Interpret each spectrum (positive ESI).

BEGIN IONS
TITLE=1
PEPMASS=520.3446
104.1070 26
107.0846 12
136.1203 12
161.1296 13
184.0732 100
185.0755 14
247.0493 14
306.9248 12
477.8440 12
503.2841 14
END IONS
Probably LPC 18:2, C26H50NO7P, as [M+H]+. This scan alone may not settle the call. Eluted at 6.1 min.
Assigned peaks: m/z 104.1070 C5H14NO+ | m/z 107.0846 C8H11+ | m/z 184.0732 C5H15NO4P+ | m/z 247.0493 C13H12O3P+

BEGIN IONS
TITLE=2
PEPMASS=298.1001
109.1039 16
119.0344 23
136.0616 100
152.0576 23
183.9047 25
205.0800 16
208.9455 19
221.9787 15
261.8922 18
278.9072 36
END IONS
Ion formula probably C11H16N5O3S+. This scan alone may not settle the call. Eluted at 2.3 min.

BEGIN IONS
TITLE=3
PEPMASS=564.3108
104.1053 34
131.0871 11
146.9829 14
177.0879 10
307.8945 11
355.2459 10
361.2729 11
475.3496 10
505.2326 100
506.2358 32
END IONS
A weak lead: LPC 20:5, C28H48NO7P, [M+Na]+. Eluted at 5.8 min.
Assigned peaks: m/z 104.1053 C5H14NO+ | m/z 131.0871 C10H11+ | m/z 177.0879 C9H14NaO2+ | m/z 505.2326 C25H39NaO7P+ (loss of C3H9N)

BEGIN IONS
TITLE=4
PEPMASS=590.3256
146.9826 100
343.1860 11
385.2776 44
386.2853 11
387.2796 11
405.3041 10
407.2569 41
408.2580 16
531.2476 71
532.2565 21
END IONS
A weak lead: LPC 22:6, C30H50NO7P, [M+Na]+. This scan alone may not settle the call. Eluted at 6.0 min.
Assigned peaks: m/z 531.2476 C27H41NaO7P+ (loss of C3H9N)

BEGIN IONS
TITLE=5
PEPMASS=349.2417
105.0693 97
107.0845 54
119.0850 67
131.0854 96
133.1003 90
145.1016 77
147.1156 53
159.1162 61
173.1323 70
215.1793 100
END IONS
Ion formula probably C21H33O4+. This scan alone may not settle the call. Eluted at 5.8 min.
Assigned peaks: m/z 105.0693 C8H9+ | m/z 107.0845 C8H11+ | m/z 119.0850 C9H11+ | m/z 131.0854 C10H11+ | m/z 133.1003 C10H13+ | m/z 145.1016 C11H13+ | m/z 147.1156 C11H15+ | m/z 159.1162 C12H15+ (loss of C9H18O4) | m/z 173.1323 C13H17+ (loss of C8H16O4) | m/z 215.1793 C16H23+ (loss of C5H10O4)

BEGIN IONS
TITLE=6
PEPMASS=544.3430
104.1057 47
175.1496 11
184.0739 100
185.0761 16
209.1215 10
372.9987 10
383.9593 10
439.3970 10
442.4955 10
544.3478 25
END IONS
Ion formula probably C28H51NO7P+. Eluted at 6.1 min.
Assigned peaks: m/z 104.1057 C5H14NO+ | m/z 175.1496 C13H19+

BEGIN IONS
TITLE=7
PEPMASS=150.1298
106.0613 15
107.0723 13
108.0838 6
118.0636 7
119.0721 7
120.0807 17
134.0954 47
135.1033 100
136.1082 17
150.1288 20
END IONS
Ion formula probably C10H16N+. This scan alone may not settle the call. Eluted at 2.7 min.
Assigned peaks: m/z 120.0807 C8H10N+ (loss of C2H6) | m/z 134.0954 C9H12N+ (loss of CH4) | m/z 150.1288 C10H16N+ precursor

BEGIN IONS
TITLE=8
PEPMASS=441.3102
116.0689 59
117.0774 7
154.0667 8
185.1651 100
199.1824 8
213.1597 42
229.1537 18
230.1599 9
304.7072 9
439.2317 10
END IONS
C22H41N4O5+; most likely C22H40N4O5 as [M+H]+. No structure assigned. This scan alone may not settle the call. Eluted at 3.5 min.
Assigned peaks: m/z 154.0667 C11H8N+ | m/z 185.1651 C10H21N2O+ | m/z 199.1824 C11H23N2O+ | m/z 213.1597 C11H21N2O2+ | m/z 229.1537 C11H21N2O3+

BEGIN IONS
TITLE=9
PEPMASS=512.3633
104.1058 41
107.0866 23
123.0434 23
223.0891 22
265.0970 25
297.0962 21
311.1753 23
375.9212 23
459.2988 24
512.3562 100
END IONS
Ion formula probably C28H50NO7+. This scan alone may not settle the call. Some main peaks are unassigned, so the spectrum may be mixed. Eluted at 6.0 min.

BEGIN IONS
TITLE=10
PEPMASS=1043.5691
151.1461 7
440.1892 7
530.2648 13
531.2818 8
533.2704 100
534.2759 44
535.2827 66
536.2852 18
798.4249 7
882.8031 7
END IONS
Ion formula probably C54H84NaO18+. Another ion of the same compound would help confirm this. Some main peaks are unassigned, so the spectrum may be mixed. Eluted at 5.8 min.

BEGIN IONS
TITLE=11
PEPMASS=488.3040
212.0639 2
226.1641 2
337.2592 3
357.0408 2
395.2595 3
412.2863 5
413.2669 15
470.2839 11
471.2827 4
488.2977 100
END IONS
Ion formula probably C26H43NNaO6+. This scan alone may not settle the call. Eluted at 4.7 min.
Possible structures for C26H43NO6 [M+Na]+ (probability): glycocholic acid, CC(CCC(=O)NCC(=O)O)C1CCC2C3C(O)CC4CC(O)CCC4(C)C3CC(O)C12C: 4% | CC(CCC(=O)O)C1CCC2C3C(O)CC4CC(OC(=O)CN)CCC4(C)C3CC(O)C12C: 3% | CC(CCC(=O)NCC(=O)O)C1CCC2C3CC(O)C4CC(O)CCC4(C)C3CC(O)C12C: 3% | not listed: 90%
Assigned peaks: m/z 337.2592 C17H37O6+ (loss of C9H6NNa) | m/z 413.2669 C24H38NaO4+ (loss of C2H5NO2) | m/z 470.2839 C26H41NNaO5+ (loss of H2O) | m/z 488.2977 C26H43NNaO6+ precursor

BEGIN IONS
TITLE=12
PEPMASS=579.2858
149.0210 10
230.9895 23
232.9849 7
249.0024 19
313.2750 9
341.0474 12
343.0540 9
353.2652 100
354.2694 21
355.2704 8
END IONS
A weak lead: SQMG 16:0, C25H48O11S, [M+Na]+. Another ion of the same compound would help confirm this. Eluted at 6.3 min.
Assigned peaks: m/z 313.2750 C19H37O3+ | m/z 341.0474 C9H18NaO10S+

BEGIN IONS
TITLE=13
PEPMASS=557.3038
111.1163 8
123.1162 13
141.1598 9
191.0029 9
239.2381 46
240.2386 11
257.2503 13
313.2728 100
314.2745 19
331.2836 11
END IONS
A weak lead: SQMG 16:0, C25H48O11S, [M+H]+. Eluted at 6.3 min.
Assigned peaks: m/z 111.1163 C8H15+ | m/z 123.1162 C9H15+ | m/z 239.2381 C16H31O+ | m/z 257.2503 C16H33O2+ | m/z 313.2728 C19H37O3+ | m/z 331.2836 C19H39O4+

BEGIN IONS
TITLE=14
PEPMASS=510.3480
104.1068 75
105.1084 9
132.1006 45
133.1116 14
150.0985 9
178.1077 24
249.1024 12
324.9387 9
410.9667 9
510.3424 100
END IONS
Tentatively LDGCC 18:4, CCC=CCC=CCC=CCC=CCCCCC(=O)OCC(O)COC(OCC[N+](C)(C)C)C(=O)[O-] or a related isomer (C28H47NO7, [M+H]+). This scan alone may not settle the call. Eluted at 5.6 min.
Assigned peaks: m/z 104.1068 C5H14NO+ | m/z 132.1006 C6H14NO2+ | m/z 178.1077 C7H16NO4+ | m/z 510.3424 C28H48NO7+ precursor

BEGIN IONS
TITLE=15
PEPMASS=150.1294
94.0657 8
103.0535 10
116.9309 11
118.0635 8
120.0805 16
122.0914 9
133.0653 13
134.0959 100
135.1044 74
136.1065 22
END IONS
Ion formula C10H16N+; adduct and structure open. This scan alone may not settle the call. Eluted at 2.2 min.
Assigned peaks: m/z 94.0657 C6H8N+ (loss of C4H8) | m/z 120.0805 C8H10N+ (loss of C2H6) | m/z 134.0959 C9H12N+ (loss of CH4)

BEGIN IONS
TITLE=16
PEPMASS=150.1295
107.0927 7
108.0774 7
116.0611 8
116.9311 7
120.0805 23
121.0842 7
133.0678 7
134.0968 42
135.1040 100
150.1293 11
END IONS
Ion formula probably C10H16N+. This scan alone may not settle the call. Eluted at 1.6 min.
Assigned peaks: m/z 120.0805 C8H10N+ (loss of C2H6) | m/z 134.0968 C9H12N+ (loss of CH4) | m/z 150.1293 C10H16N+ precursor

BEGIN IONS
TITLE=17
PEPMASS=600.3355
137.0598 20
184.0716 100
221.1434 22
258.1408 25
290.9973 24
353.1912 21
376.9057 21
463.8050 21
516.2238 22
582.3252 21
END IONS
Ion formula probably C30H51NO9P+. This scan alone may not settle the call. Eluted at 5.0 min.
Assigned peaks: m/z 137.0598 C8H9O2+ | m/z 184.0716 C5H15NO4P+ | m/z 353.1912 C19H30O4P+ | m/z 582.3252 C30H49NO8P+ (loss of H2O)

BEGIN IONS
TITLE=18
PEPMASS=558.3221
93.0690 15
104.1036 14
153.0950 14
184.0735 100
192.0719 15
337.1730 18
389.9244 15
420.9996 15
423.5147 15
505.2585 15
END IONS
Ion formula probably C28H49NO8P+. This scan alone may not settle the call. Eluted at 5.1 min.
Assigned peaks: m/z 93.0690 C7H9+

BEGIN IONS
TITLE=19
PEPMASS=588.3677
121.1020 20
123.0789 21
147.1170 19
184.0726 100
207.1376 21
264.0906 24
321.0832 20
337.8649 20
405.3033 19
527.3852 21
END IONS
Ion formula probably C30H55NO8P+. This scan alone may not settle the call. Eluted at 5.1 min.
Assigned peaks: m/z 121.1020 C9H13+ | m/z 123.0789 C8H11O+ | m/z 147.1170 C11H15+ | m/z 184.0726 C5H15NO4P+ | m/z 207.1376 C13H19O2+

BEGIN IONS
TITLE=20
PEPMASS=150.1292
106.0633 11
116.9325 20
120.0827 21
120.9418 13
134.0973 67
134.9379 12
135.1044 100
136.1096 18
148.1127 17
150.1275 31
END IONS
Ion formula probably C10H16N+. Eluted at 1.0 min.
Assigned peaks: m/z 106.0633 C7H8N+ (loss of C3H8) | m/z 134.0973 C9H12N+ (loss of CH4) | m/z 150.1275 C10H16N+ precursor

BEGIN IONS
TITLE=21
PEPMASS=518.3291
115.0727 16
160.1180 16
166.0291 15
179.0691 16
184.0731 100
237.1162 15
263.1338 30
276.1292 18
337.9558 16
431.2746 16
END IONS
Ion formula probably C26H49NO7P+. This scan alone may not settle the call. Eluted at 5.8 min.

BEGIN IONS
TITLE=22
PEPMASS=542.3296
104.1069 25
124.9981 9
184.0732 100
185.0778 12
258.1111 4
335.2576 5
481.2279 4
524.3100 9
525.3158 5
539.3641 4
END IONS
A weak lead: LPC 20:5, C28H48NO7P, [M+H]+. Eluted at 5.8 min.
Assigned peaks: m/z 104.1069 C5H14NO+ | m/z 124.9981 C2H6O4P+ | m/z 184.0732 C5H15NO4P+ | m/z 335.2576 C21H35O3+ | m/z 524.3100 C28H47NO6P+ (loss of H2O)

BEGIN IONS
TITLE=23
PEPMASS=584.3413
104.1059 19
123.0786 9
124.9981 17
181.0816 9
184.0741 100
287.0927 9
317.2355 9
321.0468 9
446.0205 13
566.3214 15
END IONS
A weak lead: PC 22:4;O, C30H52NO9P, [M+H-H2O]+. This scan alone may not settle the call. Eluted at 5.4 min.
Assigned peaks: m/z 104.1059 C5H14NO+ | m/z 123.0786 C8H11O+ | m/z 124.9981 C2H6O4P+ | m/z 287.0927 C16H15O5+ | m/z 566.3214 C30H49NO7P+ (loss of H2O)

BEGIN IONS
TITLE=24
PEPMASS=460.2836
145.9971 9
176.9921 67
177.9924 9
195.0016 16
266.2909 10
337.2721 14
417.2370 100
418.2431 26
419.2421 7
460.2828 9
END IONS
Probably LPE O-16:1, C21H44NO6P, as [M+Na]+. Eluted at 6.4 min.
Assigned peaks: m/z 145.9971 C2H6NNaO3P+ | m/z 176.9921 C3H7NaO5P+ | m/z 337.2721 C19H38NaO3+ (loss of C2H6NO3P) | m/z 417.2370 C19H39NaO6P+ (loss of C2H5N) | m/z 460.2828 C21H44NNaO6P+ precursor

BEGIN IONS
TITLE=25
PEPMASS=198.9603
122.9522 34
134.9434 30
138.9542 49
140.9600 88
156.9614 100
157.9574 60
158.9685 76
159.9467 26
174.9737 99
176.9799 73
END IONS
Likely inorganic or metal-containing ion. This scan alone may not settle the call. Eluted at 1.5 min.

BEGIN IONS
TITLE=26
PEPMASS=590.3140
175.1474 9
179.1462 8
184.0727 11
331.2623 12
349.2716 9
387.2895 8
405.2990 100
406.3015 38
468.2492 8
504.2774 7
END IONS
Probably PS 22:3, C28H48NO10P, as [M+H]+. This scan alone may not settle the call. Eluted at 5.5 min.
Assigned peaks: m/z 175.1474 C13H19+ | m/z 184.0727 C5H15NO4P+ | m/z 331.2623 C22H35O2+ | m/z 349.2716 C22H37O3+ | m/z 387.2895 C25H39O3+ | m/z 405.2990 C25H41O4+ (loss of C3H8NO6P) | m/z 468.2492 C24H39NO6P+ (loss of C4H10O4)

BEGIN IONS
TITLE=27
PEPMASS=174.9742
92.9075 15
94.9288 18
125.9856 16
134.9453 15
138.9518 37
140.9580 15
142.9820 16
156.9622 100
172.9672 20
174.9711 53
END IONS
Likely inorganic or metal-containing ion. This scan alone may not settle the call. Eluted at 2.2 min.

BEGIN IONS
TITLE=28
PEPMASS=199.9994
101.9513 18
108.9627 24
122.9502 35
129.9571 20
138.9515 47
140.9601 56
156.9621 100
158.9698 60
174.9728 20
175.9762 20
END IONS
Likely inorganic or metal-containing ion. This scan alone may not settle the call. Eluted at 3.7 min.

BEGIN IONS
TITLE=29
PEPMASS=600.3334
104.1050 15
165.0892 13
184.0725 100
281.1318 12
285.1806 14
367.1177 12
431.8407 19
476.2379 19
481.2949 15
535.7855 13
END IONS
Ion formula probably C30H51NO9P+. This scan alone may not settle the call. Eluted at 5.5 min.
Assigned peaks: m/z 165.0892 C10H13O2+ | m/z 184.0725 C5H15NO4P+ | m/z 285.1806 C12H30O5P+ | m/z 476.2379 C22H39NO8P+ (loss of C8H12O) | m/z 481.2949 C23H46O8P+ (loss of C7H5NO)

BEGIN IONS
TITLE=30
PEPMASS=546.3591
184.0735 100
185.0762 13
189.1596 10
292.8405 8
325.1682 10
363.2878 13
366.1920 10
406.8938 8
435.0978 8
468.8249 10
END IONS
A weak lead: LPC 20:3, C28H52NO7P, [M+H]+. Eluted at 6.2 min.
Assigned peaks: m/z 363.2878 C23H39O3+ (loss of C5H14NO4P)

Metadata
Organism or sample type: Acropora yongei
Acquired on: maXis
Study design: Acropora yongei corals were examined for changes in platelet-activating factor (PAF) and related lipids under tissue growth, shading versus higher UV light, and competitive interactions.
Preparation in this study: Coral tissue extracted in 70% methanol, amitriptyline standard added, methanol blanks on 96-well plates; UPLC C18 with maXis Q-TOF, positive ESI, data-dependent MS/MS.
Method: C18 UPLC, positive ESI, maXis Q-TOF
Material: coral tissue extract
Extract: 70% methanol
Title: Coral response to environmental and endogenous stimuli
